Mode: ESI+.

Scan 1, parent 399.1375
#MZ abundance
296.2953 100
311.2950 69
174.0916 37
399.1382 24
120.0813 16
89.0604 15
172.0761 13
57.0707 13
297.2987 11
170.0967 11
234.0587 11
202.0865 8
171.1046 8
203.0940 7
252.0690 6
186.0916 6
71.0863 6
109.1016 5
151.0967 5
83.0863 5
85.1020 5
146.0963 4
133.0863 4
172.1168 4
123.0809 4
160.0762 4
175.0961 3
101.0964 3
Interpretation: Ion formula C21H23N2O4S+; adduct and structure open. Much of the strong signal is not assigned to this ion. Elutes at 1772 s.

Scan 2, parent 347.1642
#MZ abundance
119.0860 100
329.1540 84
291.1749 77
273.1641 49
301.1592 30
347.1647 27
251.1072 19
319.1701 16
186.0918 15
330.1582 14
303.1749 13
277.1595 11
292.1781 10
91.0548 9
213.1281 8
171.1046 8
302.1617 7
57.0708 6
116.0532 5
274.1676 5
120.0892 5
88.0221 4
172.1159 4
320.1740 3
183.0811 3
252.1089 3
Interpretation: Ion C23H23O3+, likely [M+H]+ of C23H22O3; structure open. Elutes at 1772 s.
Peaks:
m/z 57.0708 C4H9+
m/z 91.0548 C7H7+
m/z 119.0860 C9H11+
m/z 213.1281 C15H17O+
m/z 251.1072 C17H15O2+
m/z 273.1641 C21H21+
m/z 277.1595 C20H21O+
m/z 291.1749 C21H23O+
m/z 301.1592 C22H21O+
m/z 303.1749 C22H23O+
m/z 319.1701 C22H23O2+
m/z 329.1540 C23H21O2+
m/z 347.1647 precursor

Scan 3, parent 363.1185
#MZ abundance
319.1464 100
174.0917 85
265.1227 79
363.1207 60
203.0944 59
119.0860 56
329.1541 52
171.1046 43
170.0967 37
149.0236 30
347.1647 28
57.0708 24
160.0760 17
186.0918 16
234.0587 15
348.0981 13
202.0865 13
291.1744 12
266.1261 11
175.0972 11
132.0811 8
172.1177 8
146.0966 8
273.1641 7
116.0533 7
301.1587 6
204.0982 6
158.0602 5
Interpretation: Low-mass fragments fit 146.0966 C10H12N+, 132.0811 C9H10N+, 119.0860 C9H11+, 57.0708 C4H9+. Elutes at 1772 s.

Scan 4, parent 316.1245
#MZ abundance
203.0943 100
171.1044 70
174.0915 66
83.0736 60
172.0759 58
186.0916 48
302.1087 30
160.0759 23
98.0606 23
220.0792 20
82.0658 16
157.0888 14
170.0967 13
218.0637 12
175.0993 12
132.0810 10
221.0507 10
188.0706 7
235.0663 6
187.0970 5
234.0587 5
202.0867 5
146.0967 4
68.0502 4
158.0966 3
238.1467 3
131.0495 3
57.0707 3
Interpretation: Likely calcium adduct ion: CaC11H24N4O2S+. Elutes at 1773 s.

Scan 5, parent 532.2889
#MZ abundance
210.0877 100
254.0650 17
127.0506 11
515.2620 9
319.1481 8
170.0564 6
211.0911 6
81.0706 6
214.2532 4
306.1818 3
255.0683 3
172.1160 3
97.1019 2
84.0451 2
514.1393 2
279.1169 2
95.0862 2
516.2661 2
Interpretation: Tentative composition C25H38N7O6+. Elutes at 1774 s.
Peaks:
m/z 81.0706 C6H9+
m/z 127.0506 C5H7N2O2+
m/z 170.0564 C6H8N3O3+
m/z 210.0877 C9H12N3O3+
m/z 214.2532 C14H32N+
m/z 254.0650 C7H8N7O4+
m/z 515.2620 C25H35N6O6+

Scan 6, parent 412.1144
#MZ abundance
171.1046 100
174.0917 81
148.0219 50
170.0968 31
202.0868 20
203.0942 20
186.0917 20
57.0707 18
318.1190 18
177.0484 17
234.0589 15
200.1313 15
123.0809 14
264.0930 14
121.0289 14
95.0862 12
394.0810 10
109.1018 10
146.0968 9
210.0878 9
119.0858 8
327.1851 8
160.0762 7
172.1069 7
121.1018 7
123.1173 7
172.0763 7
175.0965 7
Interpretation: Low-mass fragments fit 146.0968 C10H12N+, 123.1173 C9H15+, 123.0809 C8H11O+, 121.1018 C9H13+, 119.0858 C9H11+, 109.1018 C8H13+, 95.0862 C7H11+, 57.0707 C4H9+. Elutes at 1774 s.

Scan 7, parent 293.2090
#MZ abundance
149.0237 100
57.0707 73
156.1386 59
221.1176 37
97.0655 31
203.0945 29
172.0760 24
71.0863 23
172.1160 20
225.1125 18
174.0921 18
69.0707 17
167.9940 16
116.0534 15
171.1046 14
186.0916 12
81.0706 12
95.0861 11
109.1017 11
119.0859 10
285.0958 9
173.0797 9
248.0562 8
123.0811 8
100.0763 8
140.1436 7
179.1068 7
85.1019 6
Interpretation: Ion formula C16H30NaO3+; adduct and structure open. This ion alone may not settle the call. Elutes at 1774 s.

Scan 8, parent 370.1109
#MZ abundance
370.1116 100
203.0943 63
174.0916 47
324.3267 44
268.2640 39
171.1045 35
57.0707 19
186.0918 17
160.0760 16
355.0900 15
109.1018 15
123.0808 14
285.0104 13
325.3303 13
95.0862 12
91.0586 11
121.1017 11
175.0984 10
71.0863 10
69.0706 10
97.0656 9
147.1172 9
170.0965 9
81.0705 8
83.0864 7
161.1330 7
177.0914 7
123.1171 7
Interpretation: Tentative composition C20H20NO4S+. Elutes at 1774 s.
Peaks:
m/z 57.0707 C4H9+
m/z 69.0706 C5H9+
m/z 71.0863 C5H11+
m/z 81.0705 C6H9+
m/z 83.0864 C6H11+
m/z 91.0586 C4H11S+
m/z 95.0862 C7H11+
m/z 97.0656 C6H9O+
m/z 109.1018 C8H13+
m/z 121.1017 C9H13+
m/z 123.0808 C8H11O+
m/z 147.1172 C11H15+
m/z 160.0760 C10H10NO+
m/z 177.0914 C11H13O2+
m/z 186.0918 C12H12NO+
m/z 203.0943 C12H13NO2+•
m/z 355.0900 C19H17NO4S+•
m/z 370.1116 precursor

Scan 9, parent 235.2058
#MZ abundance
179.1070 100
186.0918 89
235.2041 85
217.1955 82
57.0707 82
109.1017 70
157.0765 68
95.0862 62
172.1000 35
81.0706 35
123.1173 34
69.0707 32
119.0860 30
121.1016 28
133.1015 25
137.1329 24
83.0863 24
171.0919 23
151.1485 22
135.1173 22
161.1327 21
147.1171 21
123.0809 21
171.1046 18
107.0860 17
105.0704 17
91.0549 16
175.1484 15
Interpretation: Ion formula C16H27O+; adduct and structure open. Elutes at 1774 s.
Peaks:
m/z 57.0707 C4H9+
m/z 69.0707 C5H9+
m/z 81.0706 C6H9+
m/z 83.0863 C6H11+
m/z 91.0549 C7H7+
m/z 95.0862 C7H11+
m/z 105.0704 C8H9+
m/z 107.0860 C8H11+
m/z 109.1017 C8H13+
m/z 119.0860 C9H11+
m/z 121.1016 C9H13+
m/z 123.0809 C8H11O+
m/z 123.1173 C9H15+
m/z 133.1015 C10H13+
m/z 135.1173 C10H15+
m/z 137.1329 C10H17+
m/z 147.1171 C11H15+
m/z 151.1485 C11H19+
m/z 161.1327 C12H17+
m/z 175.1484 C13H19+
m/z 217.1955 C16H25+
m/z 235.2041 precursor

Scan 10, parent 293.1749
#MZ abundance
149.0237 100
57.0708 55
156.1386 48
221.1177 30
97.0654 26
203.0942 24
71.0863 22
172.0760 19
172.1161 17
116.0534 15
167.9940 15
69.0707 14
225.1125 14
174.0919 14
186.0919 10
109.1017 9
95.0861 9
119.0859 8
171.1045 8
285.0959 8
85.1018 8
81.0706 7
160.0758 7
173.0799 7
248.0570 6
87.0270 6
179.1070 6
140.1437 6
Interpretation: Tentative composition C17H25O4+. Class: Benzene and substituted derivatives. Elutes at 1774 s.
Peaks:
m/z 57.0708 C4H9+
m/z 69.0707 C5H9+
m/z 71.0863 C5H11+
m/z 81.0706 C6H9+
m/z 85.1018 C6H13+
m/z 95.0861 C7H11+
m/z 97.0654 C6H9O+
m/z 109.1017 C8H13+
m/z 119.0859 C9H11+
m/z 149.0237 C8H5O3+
m/z 179.1070 C11H15O2+
m/z 221.1177 C13H17O3+
m/z 225.1125 C12H17O4+

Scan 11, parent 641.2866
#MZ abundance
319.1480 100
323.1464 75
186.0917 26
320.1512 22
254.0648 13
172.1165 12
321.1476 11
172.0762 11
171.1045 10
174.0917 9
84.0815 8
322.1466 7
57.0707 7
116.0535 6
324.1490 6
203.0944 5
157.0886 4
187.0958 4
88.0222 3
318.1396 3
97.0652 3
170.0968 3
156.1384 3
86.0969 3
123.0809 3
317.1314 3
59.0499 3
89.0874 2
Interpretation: Low-mass fragments fit 84.0815 C5H10N+, 57.0707 C4H9+. Elutes at 1775 s.

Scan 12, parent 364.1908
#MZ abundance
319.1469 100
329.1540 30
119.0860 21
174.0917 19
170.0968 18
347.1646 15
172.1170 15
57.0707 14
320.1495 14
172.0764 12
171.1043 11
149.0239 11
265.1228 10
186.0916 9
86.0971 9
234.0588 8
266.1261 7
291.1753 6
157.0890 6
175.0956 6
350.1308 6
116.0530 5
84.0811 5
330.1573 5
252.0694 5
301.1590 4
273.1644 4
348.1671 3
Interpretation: Tentative formulas, best first: C15H30N3O5S+ (83% of fragment height). Top candidate: [M+H]+ of C15H29N3O5S. Under C15H30N3O5S+: peaks explained: 347.1646 C15H27N2O5S+, 329.1540 C15H25N2O4S+, 301.1590 C14H25N2O3S+, 291.1753 C13H27N2O3S+, 273.1644 C13H25N2O2S+, 265.1228 C10H21N2O4S+, 186.0916 C12H12NO+, 172.1170 C9H18NS+, 172.0764 C11H10NO+, 149.0239 C8H5O3+, 119.0860 C9H11+, 116.0530 C5H10NS+, 86.0971 C5H12N+, 84.0811 C5H10N+, 57.0707 C4H9+. Neutral losses: NH3 to 347.1646, H2O + NH3 to 329.1540. Elutes at 1775 s.

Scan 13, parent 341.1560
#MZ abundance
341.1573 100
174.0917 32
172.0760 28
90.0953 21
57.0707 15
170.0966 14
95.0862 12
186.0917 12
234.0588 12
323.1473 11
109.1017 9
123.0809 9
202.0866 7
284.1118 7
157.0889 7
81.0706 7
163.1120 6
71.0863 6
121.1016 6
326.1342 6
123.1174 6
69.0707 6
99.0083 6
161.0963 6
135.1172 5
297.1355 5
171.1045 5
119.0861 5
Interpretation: Neutral losses: H2O to 323.1473. Low-mass fragments fit 135.1172 C10H15+, 123.1174 C9H15+, 123.0809 C8H11O+, 121.1016 C9H13+, 119.0861 C9H11+, 109.1017 C8H13+, 99.0083 C4H3O3+, 95.0862 C7H11+, 81.0706 C6H9+, 71.0863 C5H11+, 69.0707 C5H9+, 57.0707 C4H9+. Elutes at 1775 s.

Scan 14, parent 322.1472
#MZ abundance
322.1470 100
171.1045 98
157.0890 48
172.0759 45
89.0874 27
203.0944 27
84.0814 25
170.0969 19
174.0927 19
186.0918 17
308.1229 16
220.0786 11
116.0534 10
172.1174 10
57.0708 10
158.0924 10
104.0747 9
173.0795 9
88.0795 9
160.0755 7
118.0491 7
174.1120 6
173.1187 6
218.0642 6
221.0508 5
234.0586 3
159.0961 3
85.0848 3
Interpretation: Tentative formulas, best first: C17H24NO3S+ (62% of fragment height). Top candidate: [M+H]+ of C17H23NO3S. Under C17H24NO3S+: peaks explained: 218.0642 C12H12NOS+, 186.0918 C12H12NO+, 173.1187 C9H17O3+, 172.0759 C11H10NO+, 116.0534 C5H10NS+, 84.0814 C5H10N+, 57.0708 C4H9+. Elutes at 1775 s.

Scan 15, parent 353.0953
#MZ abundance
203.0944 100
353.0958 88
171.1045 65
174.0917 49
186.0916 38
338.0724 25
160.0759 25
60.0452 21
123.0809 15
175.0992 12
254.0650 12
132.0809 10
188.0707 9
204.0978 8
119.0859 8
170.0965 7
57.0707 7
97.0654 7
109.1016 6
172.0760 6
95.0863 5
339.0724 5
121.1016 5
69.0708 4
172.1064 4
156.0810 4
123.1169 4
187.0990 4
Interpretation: Tentative formulas, best first: C19H17N2O3S+ (89% of fragment height). Low-mass fragments fit 132.0809 C9H10N+, 123.0809 C8H11O+, 119.0859 C9H11+, 109.1016 C8H13+, 97.0654 C6H9O+, 60.0452 C2H6NO+, 57.0707 C4H9+. Elutes at 1776 s.

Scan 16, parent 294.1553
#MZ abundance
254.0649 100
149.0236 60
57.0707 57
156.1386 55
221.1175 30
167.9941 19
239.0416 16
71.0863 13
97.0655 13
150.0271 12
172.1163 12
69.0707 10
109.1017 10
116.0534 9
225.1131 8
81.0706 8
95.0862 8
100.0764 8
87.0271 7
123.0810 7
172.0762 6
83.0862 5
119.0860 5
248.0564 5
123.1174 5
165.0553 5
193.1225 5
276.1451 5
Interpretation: Low-mass fragments fit 100.0764 C5H10NO+, 97.0655 C6H9O+, 95.0862 C7H11+, 83.0862 C6H11+, 81.0706 C6H9+, 71.0863 C5H11+, 69.0707 C5H9+, 57.0707 C4H9+. Elutes at 1777 s.

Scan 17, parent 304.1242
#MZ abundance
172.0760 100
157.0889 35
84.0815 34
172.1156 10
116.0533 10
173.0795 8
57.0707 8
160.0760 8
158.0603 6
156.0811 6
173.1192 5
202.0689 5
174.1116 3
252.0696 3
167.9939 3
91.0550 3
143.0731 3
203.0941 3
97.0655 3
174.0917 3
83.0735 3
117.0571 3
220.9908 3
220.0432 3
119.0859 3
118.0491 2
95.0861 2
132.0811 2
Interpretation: Low-mass fragments fit 84.0815 C5H10N+, 57.0707 C4H9+. Elutes at 1777 s.

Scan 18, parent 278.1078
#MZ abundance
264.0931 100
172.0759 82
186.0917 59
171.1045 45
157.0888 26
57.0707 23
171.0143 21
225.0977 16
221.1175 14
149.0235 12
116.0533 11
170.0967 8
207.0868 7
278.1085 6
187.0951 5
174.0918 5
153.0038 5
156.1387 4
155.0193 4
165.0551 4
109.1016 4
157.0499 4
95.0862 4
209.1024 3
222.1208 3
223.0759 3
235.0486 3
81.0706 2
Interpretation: Low-mass fragments fit 57.0707 C4H9+. Elutes at 1777 s.

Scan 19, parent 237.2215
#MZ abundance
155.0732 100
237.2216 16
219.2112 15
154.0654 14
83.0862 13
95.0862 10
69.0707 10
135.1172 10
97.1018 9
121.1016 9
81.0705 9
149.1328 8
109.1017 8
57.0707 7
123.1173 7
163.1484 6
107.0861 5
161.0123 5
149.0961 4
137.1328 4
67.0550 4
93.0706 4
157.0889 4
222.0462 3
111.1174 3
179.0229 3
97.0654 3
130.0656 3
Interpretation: Ion formula C16H29O+; adduct and structure open. Much of the strong signal is not assigned to this ion. Elutes at 1778 s.

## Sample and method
Source given for the study: environmental samples
Study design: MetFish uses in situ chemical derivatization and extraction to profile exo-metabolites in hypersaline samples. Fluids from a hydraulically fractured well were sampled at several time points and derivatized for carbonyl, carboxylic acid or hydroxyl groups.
This injection: method: amino acid targeted analysis; material: fracking fluid
Title: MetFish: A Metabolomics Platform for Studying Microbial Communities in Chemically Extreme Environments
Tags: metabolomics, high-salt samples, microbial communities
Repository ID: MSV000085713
